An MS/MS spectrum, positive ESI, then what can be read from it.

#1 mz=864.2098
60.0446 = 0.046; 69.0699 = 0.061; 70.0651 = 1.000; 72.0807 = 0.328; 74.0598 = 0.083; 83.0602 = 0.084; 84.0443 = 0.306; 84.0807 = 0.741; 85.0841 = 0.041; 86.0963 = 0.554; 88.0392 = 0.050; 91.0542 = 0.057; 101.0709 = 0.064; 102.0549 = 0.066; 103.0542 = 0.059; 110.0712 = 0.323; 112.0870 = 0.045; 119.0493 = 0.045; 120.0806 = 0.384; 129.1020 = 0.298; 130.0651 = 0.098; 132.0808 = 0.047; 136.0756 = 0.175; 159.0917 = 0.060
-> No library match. No confident formula. Low-mass fragments fit 159.0917 C10H11N2+, 136.0756 C8H10NO+, 130.0651 C9H8N+, 129.1020 C6H13N2O+, 120.0806 C8H10N+, 110.0712 C5H8N3+, 103.0542 C8H7+, 102.0549 C4H8NO2+, 101.0709 C4H9N2O+, 91.0542 C7H7+, 88.0392 C3H6NO2+, 86.0963 C5H12N+, 84.0807 C5H10N+, 84.0443 C4H6NO+, 83.0602 C4H7N2+, 74.0598 C3H8NO+, 72.0807 C4H10N+, 70.0651 C4H8N+, 69.0699 C5H9+. Retention time: 5.9 min.

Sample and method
Source: Mus musculus
Acquired on: Q Exactive
Study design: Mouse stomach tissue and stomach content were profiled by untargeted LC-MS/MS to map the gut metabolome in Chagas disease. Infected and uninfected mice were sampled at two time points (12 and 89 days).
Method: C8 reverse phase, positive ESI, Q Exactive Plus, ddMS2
Stomach position: middle
Health: uninfected
Time: 12 days
Material: stomach tissue
Study: Mice GIMap Stomach Positive
